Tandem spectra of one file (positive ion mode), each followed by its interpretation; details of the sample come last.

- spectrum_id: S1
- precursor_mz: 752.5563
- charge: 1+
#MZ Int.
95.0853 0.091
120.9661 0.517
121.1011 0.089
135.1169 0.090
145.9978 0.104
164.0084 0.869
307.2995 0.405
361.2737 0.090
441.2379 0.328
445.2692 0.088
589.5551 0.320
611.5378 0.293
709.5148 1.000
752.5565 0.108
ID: Probably PE O-36:2, C41H80NO7P, as [M+Na]+. Another ion of the same compound would help confirm this. Confidence 0.81. tR 60.9 min.
Peak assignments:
- 95.0853 = C7H11+
- 121.1011 = C9H13+
- 135.1169 = C10H15+
- 145.9978 = C2H6NNaO3P+
- 164.0084 = C2H8NNaO4P+
- 307.2995 = C21H39O+
- 361.2737 = C23H37O3+
- 441.2379 = C21H39NaO6P+
- 445.2692 = C21H43NaO6P+
- 611.5378 = C39H72NaO3+
- 709.5148 = C39H75NaO7P+ (loss of C2H5N)
- 752.5565 = C41H80NNaO7P+ (precursor)

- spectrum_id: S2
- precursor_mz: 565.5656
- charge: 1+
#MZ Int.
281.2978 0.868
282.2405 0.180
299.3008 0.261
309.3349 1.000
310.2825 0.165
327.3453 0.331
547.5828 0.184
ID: Ion formula C36H73N2O2+; adduct and structure open. A better scan would help confirm this. Some main peaks are unassigned, so the spectrum may be mixed. tR 60.2 min.

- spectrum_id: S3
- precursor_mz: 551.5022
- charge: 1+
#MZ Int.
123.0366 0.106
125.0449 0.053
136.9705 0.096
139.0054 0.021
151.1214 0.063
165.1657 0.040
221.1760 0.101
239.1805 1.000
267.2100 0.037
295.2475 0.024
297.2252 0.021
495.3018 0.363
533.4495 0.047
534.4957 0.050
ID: Best ion formula, uncertain: C35H67O4+. A better scan would help confirm this. tR 61.0 min.

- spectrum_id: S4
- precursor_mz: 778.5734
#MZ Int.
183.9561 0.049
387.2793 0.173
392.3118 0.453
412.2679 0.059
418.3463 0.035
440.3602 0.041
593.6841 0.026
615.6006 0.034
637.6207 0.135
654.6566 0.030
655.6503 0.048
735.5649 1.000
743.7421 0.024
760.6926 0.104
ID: Best ion formula, uncertain: C43H82NNaO7P+. Likely class: Glycerophospholipids. A better scan would help confirm this. Confidence 0.69. tR 61.0 min.
Peak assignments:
- 392.3118 = C22H43NNaO3+
- 735.5649 = C42H81NaO6P+ (loss of HNCO)

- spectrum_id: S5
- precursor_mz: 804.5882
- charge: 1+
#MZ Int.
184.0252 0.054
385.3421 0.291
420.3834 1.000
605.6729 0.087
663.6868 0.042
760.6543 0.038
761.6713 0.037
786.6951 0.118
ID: Ion formula C47H83NO7P+; adduct and structure open. A better scan would help confirm this. Confidence 0.98. tR 60.7 min.
Peak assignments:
- 420.3834 = C27H50NO2+

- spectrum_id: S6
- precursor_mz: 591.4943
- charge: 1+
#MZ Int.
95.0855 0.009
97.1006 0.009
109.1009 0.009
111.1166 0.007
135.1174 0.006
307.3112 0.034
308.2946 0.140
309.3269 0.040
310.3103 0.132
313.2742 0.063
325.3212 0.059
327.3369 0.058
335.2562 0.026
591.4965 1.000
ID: Best ion formula, uncertain: C35H68NaO5+. tR 61.1 min.

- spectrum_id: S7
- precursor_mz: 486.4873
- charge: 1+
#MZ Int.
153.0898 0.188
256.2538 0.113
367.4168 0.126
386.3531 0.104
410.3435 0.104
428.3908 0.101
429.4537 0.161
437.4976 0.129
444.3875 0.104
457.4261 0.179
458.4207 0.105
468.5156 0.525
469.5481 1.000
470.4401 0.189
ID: Best ion formula, uncertain: C30H64NO3+. tR 61.4 min.

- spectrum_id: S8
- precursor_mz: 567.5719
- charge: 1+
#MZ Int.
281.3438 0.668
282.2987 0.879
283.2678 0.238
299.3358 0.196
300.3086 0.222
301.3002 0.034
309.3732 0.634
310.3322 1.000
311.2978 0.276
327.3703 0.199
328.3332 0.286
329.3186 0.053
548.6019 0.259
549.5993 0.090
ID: Best ion formula, uncertain: C36H73N2O2+. The selected precursor is its M+2 isotope peak. tR 60.3 min.

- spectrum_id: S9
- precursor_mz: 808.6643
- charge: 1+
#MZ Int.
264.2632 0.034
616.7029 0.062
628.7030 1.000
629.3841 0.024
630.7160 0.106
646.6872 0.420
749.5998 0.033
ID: Ion formula C48H90NO8+; adduct and structure open. A better scan would help confirm this. Some main peaks are unassigned, so the spectrum may be mixed. tR 60.4 min.

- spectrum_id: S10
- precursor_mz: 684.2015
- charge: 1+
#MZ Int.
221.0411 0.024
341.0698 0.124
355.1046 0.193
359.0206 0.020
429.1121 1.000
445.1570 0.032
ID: Likely siloxane background ion. A better scan would help confirm this. Confidence 0.93. tR 61.2 min.

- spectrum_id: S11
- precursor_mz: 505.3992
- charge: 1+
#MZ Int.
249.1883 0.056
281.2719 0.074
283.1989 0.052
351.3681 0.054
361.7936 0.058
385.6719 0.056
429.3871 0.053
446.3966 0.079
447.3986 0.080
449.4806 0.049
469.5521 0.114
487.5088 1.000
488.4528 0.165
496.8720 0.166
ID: Best ion formula, uncertain: C30H53N2O4+. A better scan would help confirm this. tR 60.0 min.

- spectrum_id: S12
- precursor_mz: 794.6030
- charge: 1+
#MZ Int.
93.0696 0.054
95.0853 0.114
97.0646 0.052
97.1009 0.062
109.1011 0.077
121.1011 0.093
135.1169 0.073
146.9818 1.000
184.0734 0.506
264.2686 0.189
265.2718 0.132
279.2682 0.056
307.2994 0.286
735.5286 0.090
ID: Tentatively the lipid PC O-36:2 (C44H86NO7P, [M+Na]+). Confidence 0.64. tR 61.2 min.
Peak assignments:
- 93.0696 = C7H9+
- 95.0853 = C7H11+
- 97.0646 = C6H9O+
- 97.1009 = C7H13+
- 109.1011 = C8H13+
- 121.1011 = C9H13+
- 135.1169 = C10H15+
- 146.9818 = C2H5NaO4P+
- 264.2686 = C18H34N+
- 279.2682 = C19H35O+
- 307.2994 = C21H39O+
- 735.5286 = C41H77NaO7P+ (loss of C3H9N)

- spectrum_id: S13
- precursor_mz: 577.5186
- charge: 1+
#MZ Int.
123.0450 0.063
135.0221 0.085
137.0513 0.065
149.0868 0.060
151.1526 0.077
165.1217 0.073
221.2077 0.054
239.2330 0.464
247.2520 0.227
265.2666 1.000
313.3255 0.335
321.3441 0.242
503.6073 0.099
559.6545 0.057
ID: Ion formula C37H69O4+; adduct and structure open. A better scan would help confirm this. tR 61.3 min.

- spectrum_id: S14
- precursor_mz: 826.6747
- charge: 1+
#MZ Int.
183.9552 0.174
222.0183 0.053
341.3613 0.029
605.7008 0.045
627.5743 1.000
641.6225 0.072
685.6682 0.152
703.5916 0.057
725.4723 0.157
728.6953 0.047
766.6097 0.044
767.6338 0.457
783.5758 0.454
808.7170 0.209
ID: Best ion formula, uncertain: C48H92NO9+. A better scan would help confirm this. tR 60.4 min.

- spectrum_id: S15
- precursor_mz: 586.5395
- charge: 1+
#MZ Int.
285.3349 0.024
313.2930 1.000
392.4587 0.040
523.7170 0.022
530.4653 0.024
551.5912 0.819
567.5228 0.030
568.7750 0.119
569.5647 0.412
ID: Best ion formula, uncertain: C35H72NO5+. A better scan would help confirm this. Some main peaks are unassigned, so the spectrum may be mixed. tR 61.0 min.

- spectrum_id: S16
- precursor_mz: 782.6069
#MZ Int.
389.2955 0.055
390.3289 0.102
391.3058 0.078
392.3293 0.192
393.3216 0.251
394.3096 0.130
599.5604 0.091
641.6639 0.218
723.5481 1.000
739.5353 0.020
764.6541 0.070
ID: Best ion formula, uncertain: C45H85NO7P+. A better scan would help confirm this. Some main peaks are unassigned, so the spectrum may be mixed. tR 60.2 min.

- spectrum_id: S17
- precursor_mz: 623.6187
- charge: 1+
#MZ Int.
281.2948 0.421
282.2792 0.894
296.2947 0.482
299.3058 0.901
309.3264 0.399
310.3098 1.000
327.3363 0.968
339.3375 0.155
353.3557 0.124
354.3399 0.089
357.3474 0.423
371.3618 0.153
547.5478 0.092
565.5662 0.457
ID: Best ion formula, uncertain: C38H79N4O2+. A better scan would help confirm this. Confidence 0.72. tR 60.2 min.
Ranked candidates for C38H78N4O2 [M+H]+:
- CCCCCCCCCCCCCCCC(=O)NCCNCCNCCNC(=O)CCCCCCCCCCCCCCC: 0.27
- not listed: 0.73
Peak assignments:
- 281.2948 = C18H37N2+
- 282.2792 = C18H36NO+
- 296.2947 = C19H38NO+
- 299.3058 = C18H39N2O+
- 309.3264 = C20H41N2+
- 310.3098 = C20H40NO+
- 327.3363 = C20H43N2O+
- 339.3375 = C21H43N2O+
- 357.3474 = C21H45N2O2+
- 371.3618 = C22H47N2O2+
- 565.5662 = C36H73N2O2+ (loss of C2H6N2)

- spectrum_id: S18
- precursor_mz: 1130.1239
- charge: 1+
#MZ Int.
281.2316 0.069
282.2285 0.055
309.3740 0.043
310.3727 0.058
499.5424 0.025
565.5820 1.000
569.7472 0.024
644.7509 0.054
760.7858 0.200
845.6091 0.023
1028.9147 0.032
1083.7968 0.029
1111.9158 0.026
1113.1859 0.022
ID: Best ion formula, uncertain: C72H145N4O4+. Another ion of the same compound would help confirm this. Some main peaks are unassigned, so the spectrum may be mixed. tR 60.4 min.

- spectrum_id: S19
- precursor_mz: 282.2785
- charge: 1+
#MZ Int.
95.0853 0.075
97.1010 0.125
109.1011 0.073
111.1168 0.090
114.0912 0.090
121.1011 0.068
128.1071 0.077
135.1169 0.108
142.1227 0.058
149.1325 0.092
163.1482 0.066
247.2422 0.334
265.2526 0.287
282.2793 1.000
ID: Tentatively the lipid FA 18:1 amide (C18H35NO, [M+H]+). Confidence 0.61. tR 61.1 min.
Peak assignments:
- 95.0853 = C7H11+
- 97.1010 = C7H13+
- 109.1011 = C8H13+
- 111.1168 = C8H15+
- 114.0912 = C6H12NO+
- 121.1011 = C9H13+
- 128.1071 = C7H14NO+
- 135.1169 = C10H15+
- 142.1227 = C8H16NO+
- 149.1325 = C11H17+
- 247.2422 = C18H31+ (loss of H2O + NH3)
- 265.2526 = C18H33O+ (loss of NH3)
- 282.2793 = C18H36NO+ (precursor)

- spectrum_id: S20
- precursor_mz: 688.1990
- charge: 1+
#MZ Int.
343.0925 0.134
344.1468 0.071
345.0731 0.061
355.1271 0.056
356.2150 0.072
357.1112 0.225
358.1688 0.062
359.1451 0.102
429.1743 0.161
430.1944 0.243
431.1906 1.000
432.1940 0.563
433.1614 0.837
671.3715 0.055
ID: Tentative formulas, best first: C29H39NO16P+ 0.21; C34H35NNaO13+ 0.13. tR 61.3 min.

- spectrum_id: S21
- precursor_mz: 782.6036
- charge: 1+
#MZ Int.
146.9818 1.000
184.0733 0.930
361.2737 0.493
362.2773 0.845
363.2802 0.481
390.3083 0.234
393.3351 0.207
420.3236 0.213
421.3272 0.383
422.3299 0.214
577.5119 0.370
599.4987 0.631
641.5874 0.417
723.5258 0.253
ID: Ion formula C45H85NO7P+; adduct and structure open. Likely class: Glycerophospholipids. Confidence 0.90. tR 61.1 min.
Peak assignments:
- 184.0733 = C5H15NO4P+
- 361.2737 = C23H37O3+
- 393.3351 = C25H45O3+
- 420.3236 = C22H47NO4P+
- 641.5874 = C43H77O3+

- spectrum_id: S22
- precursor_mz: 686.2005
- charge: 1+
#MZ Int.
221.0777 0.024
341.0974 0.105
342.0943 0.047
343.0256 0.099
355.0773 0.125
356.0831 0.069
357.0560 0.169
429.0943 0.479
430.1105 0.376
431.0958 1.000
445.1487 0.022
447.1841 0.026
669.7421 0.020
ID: Likely siloxane background ion. A better scan would help confirm this. Confidence 0.93. tR 61.2 min.

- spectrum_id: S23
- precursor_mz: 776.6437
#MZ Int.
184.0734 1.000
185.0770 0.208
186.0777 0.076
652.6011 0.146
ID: Tentatively the lipid PC O-36:1 (C44H88NO7P, [M+H]+). The selected precursor is its M+2 isotope peak. Confidence 0.53. tR 61.4 min.

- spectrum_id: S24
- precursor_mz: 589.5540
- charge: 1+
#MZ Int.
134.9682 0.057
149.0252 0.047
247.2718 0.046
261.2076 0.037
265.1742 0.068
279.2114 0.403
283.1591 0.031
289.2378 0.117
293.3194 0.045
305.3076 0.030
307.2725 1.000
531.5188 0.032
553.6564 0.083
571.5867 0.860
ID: Ion formula C39H73O3+; adduct and structure open. A better scan would help confirm this. Some main peaks are unassigned, so the spectrum may be mixed. tR 60.7 min.

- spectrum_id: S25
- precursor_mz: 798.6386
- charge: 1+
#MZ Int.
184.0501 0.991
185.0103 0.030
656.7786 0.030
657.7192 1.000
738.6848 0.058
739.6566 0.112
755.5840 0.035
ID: Best ion formula, uncertain: C46H89NO7P+. A better scan would help confirm this. tR 60.2 min.

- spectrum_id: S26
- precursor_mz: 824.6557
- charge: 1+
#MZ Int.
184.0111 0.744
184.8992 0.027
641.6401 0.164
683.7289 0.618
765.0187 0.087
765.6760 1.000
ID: Best ion formula, uncertain: C48H91NO7P+. A better scan would help confirm this. Some main peaks are unassigned, so the spectrum may be mixed. tR 61.0 min.

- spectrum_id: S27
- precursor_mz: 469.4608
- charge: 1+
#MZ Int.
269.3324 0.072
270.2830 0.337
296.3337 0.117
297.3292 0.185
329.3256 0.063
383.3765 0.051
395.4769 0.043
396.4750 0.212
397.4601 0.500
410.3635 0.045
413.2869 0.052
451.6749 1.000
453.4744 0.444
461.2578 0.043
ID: Best ion formula, uncertain: C30H61O3+. A better scan would help confirm this. Some main peaks are unassigned, so the spectrum may be mixed. tR 61.4 min.

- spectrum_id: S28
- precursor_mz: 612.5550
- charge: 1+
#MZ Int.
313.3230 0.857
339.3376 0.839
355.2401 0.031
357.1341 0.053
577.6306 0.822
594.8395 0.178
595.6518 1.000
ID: Best ion formula, uncertain: C37H74NO5+. A better scan would help confirm this. Some main peaks are unassigned, so the spectrum may be mixed. tR 61.2 min.

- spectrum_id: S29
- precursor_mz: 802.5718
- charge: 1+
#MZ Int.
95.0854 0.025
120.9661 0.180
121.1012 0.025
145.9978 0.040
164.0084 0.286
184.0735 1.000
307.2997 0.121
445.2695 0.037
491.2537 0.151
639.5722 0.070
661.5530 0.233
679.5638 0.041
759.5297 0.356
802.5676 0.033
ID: Best ion formula, uncertain: C45H82NNaO7P+. Confidence 0.88. tR 60.4 min.
Peak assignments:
- 164.0084 = C2H8NNaO4P+
- 307.2997 = C21H39O+
- 491.2537 = C25H41NaO6P+
- 639.5722 = C43H75O3+
- 759.5297 = C43H77NaO7P+ (loss of C2H5N)
- 802.5676 = C45H82NNaO7P+ (precursor)

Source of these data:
Species: Homo sapiens
Acquired on: LTQ Orbitrap Velos
Treatment: MERS-CoV expressing RFP infection
Material: Calu-3 2B4 cells
Method: lipidomics, positive mode
Time: 7 hours
Project: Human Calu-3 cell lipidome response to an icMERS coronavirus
